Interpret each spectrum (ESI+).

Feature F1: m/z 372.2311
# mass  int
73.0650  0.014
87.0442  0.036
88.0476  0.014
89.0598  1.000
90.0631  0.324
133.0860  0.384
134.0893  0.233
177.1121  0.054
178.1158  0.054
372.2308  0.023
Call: [M+H]+ of C16H34O9, probably Octaethylene glycol, OCCOCCOCCOCCOCCOCCOCCOCCO. Class: Organooxygen compounds. The selected precursor is its M+1 isotope peak. Observed at 2.5 min.

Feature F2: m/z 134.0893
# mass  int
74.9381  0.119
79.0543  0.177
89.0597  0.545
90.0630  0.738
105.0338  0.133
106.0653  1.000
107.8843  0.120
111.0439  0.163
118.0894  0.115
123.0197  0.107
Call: The ion is C6H13O3+. The selected precursor is its M+1 isotope peak. Observed at 2.5 min.

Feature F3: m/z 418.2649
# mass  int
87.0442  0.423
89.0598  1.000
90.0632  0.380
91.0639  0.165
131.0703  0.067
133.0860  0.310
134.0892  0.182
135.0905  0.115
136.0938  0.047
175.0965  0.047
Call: C17H40NO10+; most likely C17H36O10 as [M+NH4]+. No structure assigned. Observed at 2.6 min.
Possible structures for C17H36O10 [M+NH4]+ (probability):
  OCCOCCOCCOCCOCCOCC(O)COCCOCCO (in silico), p=0.05
  OCCOCCOCCOCCOCCOCCOCCOCCOCO (in silico), p=0.04
  COC(O)COCCOCCOCCOCCOCCOCCOCCO, p=0.03
  other, p=0.88
Assigned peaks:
  175.0965 C8H15O4+
  131.0703 C6H11O3+
  89.0598 C4H9O2+
  87.0442 C4H7O2+

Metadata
Source given for the study: environmental samples
Acquired on: Q Exactive
Method: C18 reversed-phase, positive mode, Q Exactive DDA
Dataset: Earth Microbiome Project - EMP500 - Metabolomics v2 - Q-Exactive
